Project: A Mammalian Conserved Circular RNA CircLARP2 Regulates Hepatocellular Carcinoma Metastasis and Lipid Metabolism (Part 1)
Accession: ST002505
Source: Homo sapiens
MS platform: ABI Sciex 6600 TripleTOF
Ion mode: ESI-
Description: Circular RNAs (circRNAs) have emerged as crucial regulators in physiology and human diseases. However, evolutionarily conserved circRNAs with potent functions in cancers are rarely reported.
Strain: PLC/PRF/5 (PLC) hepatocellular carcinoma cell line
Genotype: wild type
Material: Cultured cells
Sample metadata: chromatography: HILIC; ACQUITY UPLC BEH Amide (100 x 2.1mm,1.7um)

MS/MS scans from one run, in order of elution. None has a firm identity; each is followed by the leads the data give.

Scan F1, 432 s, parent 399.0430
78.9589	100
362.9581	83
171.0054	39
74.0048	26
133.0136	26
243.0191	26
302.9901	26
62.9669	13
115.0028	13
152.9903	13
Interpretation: Tentatively bis(glycerophospho)glycerol, O=P(O)(OCC(O)CO)OCC(O)COP(=O)(O)OCC(O)CO (C9H22O13P2, [M-H]-). A better scan would help confirm this. Estimated probability 0.61.
Annotated peaks: 78.9589: O3P- | 115.0028: C4H3O4- | 133.0136: C4H5O5- | 171.0054: C3H8O6P- | 243.0191: C6H13O6P2- | 302.9901: C3H13O12P2- (loss of C6H8O)
Structure candidates for C9H22O13P2 [M-H]-, most likely first: bis(glycerophospho)glycerol, O=P(O)(OCC(O)CO)OCC(O)COP(=O)(O)OCC(O)CO 0.61 | O=P(O)(OCC(O)CO)OP(=O)(OCC(O)CO)OCC(O)CO 0.05 | something else 0.34

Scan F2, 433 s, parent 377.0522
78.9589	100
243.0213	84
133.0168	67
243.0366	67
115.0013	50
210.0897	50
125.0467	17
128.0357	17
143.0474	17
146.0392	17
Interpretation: Ion formula probably C10H18O13P-. This ion alone may not settle the call. The spectrum may be mixed.

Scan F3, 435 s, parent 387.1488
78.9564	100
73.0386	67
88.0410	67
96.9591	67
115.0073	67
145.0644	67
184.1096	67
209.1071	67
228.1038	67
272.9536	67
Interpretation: Ion formula probably C15H23N4O8-. This ion alone may not settle the call. Some main peaks are unassigned, so the spectrum may be mixed.

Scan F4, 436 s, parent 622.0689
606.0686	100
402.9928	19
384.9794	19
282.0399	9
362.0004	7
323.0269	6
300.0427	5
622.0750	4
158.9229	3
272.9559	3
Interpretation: The ion is C17H26N3O18P2-. This ion alone may not settle the call.

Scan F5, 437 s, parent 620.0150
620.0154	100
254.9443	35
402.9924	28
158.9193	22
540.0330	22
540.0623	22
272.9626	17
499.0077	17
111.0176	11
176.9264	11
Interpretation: Ion formula probably C15H20N5O16P2S-. This ion alone may not settle the call. Estimated probability 0.63.

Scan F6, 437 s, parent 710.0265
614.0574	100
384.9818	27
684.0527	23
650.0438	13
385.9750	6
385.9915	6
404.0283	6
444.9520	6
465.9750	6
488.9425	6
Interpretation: Ion formula probably C18H24N4O20P3-. What was isolated is the M+1 isotope of that ion.

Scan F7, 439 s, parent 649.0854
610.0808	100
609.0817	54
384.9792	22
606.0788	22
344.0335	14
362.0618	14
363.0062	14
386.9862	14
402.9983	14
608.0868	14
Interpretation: Neutral losses: HNCO to 606.0788. No formula scored well. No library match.

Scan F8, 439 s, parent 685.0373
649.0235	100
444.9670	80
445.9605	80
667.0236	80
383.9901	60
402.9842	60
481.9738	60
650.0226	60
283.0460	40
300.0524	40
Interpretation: Neutral losses: H2O to 667.0236. No formula scored well. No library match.

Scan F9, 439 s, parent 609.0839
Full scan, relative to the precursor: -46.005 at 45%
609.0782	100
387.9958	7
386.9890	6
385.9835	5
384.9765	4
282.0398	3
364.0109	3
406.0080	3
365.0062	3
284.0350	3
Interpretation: Neutral losses: C8H13NO5 to 406.0080. No formula scored well. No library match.

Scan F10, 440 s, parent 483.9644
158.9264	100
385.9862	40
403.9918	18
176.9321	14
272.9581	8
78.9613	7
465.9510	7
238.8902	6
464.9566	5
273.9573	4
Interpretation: Likely inorganic or metal-containing ion. Estimated probability 0.80.

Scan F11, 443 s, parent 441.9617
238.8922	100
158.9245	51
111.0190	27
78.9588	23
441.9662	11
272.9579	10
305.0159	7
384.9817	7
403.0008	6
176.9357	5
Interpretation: Likely inorganic or metal-containing ion. Estimated probability 0.65.

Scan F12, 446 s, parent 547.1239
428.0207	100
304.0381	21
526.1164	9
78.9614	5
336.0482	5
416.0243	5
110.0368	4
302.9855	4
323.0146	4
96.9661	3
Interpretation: Ion formula probably C16H29N4O13P2-. This ion alone may not settle the call.

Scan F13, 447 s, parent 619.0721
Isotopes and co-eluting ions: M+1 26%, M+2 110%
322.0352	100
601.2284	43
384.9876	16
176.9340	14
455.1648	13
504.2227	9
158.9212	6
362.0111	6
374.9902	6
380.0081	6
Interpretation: Ion formula probably C17H25N4O17P2-. A better scan would help confirm this. Estimated probability 0.73.
Structure candidates for C17H26N4O17P2 [M-H]-, most likely first: CC(=O)NC1C(OP(=O)(O)OP(=O)(O)OCC2OC(n3ccc(=O)[nH]c3=O)C(O)C2O)OC(C(=O)O)C(O)C1N 0.24 | CC(=O)NC1C(OP(=O)(O)OP(=O)(O)OCC2OC(n3ccc(=O)[nH]c3=O)C(O)C2O)OC(C(N)=O)C(O)C1O 0.13 | something else 0.63

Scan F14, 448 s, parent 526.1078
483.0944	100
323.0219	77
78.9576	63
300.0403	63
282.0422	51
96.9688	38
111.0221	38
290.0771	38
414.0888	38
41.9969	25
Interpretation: No formula scored well. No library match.

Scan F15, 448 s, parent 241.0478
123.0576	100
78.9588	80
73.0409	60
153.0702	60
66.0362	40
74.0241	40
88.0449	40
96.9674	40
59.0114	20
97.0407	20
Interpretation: Low-mass fragments fit 97.0407 C4H5N2O-, 74.0241 C2H4NO2-, 73.0409 C2H5N2O-, 66.0362 C4H4N-. Commonly read as 74.0241 (glycinate), though other structures fit. No formula scored well. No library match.

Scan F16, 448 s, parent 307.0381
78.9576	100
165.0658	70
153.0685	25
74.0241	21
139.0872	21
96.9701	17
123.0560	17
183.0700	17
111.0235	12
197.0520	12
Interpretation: Low-mass fragments fit 74.0241 C2H4NO2-. Commonly read as 74.0241 (glycinate), though other structures fit. No formula scored well. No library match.

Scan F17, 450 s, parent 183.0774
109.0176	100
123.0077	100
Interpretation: Likely formula C8H12N2O3 ([M-H]-, ion C8H11N2O3-). A better scan would help confirm this. Estimated probability 0.77.

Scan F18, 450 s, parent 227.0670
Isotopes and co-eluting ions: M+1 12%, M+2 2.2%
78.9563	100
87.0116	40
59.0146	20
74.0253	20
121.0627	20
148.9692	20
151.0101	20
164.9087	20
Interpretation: Low-mass fragments fit 74.0253 C2H4NO2-, 59.0146 C2H3O2-. Commonly read as 74.0253 (glycinate), though other structures fit. No formula scored well. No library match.

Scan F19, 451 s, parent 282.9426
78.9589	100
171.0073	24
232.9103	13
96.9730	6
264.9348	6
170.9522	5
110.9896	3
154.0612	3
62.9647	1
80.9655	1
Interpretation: Likely inorganic or metal-containing ion. Estimated probability 0.80.

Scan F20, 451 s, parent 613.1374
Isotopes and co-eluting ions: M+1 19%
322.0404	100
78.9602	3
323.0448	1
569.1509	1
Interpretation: Likely CMP-N-acetyl-beta-neuraminate, CC(=O)NC1C(O)CC(OP(=O)(O)OCC2OC(n3ccc(N)nc3=O)C(O)C2O)(C(=O)O)OC1C(O)C(O)CO (C20H31N4O16P, [M-H]-). Class: Pyrimidine nucleotides. Estimated probability 0.75.
Structure candidates for C20H31N4O16P [M-H]-, most likely first: CMP-N-acetyl-beta-neuraminate, CC(=O)NC1C(O)CC(OP(=O)(O)OCC2OC(n3ccc(N)nc3=O)C(O)C2O)(C(=O)O)OC1C(O)C(O)CO 0.75 | something else 0.25

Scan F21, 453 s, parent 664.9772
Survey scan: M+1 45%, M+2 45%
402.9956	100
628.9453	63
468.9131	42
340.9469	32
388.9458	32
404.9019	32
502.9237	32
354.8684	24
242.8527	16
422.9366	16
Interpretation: Likely inorganic or metal-containing ion. Estimated probability 0.65.

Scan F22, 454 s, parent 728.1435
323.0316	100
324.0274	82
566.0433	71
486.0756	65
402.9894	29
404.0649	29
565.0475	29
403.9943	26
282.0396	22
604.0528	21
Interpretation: Formula candidates: C33H30NO18- (score 0.21, explains 97%). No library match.

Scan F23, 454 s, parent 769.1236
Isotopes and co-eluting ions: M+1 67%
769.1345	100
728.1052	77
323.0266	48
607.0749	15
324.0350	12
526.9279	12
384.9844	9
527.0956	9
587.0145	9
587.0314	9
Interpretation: Ion formula probably C23H36N3O22P2-. What was isolated is the M+1 isotope of that ion. Estimated probability 0.67.

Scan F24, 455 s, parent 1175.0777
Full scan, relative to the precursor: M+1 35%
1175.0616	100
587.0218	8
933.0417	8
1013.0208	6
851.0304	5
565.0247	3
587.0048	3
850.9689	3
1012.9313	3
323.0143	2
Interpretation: Neutral losses: C6H10O5 to 1013.0208, C12H20O10 to 850.9689. No formula scored well. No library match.

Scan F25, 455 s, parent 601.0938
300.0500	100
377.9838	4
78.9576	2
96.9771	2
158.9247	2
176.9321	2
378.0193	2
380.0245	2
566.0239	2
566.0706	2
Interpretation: Likely Citicoline, C[N+](C)(C)CCOP(=O)(O)OP(=O)([O-])OCC1OC(n2ccc(N)nc2=O)C(O)C1O or a close isomer (C14H26N4O11P2, [M+CF3COO]-). This ion alone may not settle the call. Estimated probability 0.79.

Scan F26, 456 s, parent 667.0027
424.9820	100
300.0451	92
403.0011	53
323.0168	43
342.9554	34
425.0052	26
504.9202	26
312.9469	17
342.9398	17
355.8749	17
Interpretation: Likely inorganic or metal-containing ion. Estimated probability 0.65.

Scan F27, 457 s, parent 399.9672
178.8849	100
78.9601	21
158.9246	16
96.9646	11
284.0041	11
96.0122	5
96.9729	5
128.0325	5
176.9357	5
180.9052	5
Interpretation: Likely inorganic or metal-containing ion. Estimated probability 0.65.

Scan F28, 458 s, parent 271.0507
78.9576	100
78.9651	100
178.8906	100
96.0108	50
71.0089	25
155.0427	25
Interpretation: Likely inorganic or metal-containing ion. Estimated probability 0.65.

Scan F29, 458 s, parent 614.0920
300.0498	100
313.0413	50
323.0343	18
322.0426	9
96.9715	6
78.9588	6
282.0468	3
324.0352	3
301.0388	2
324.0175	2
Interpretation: Formula candidates: C24H25NO16P- (score 0.09, explains 96%). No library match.

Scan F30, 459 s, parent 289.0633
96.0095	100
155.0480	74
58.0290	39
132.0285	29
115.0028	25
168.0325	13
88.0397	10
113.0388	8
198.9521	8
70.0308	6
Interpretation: Low-mass fragments fit 115.0028 C4H3O4-, 96.0095 C4H2NO2-, 88.0397 C3H6NO2-, 70.0308 C3H4NO-, 58.0290 C2H4NO-. No formula scored well. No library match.
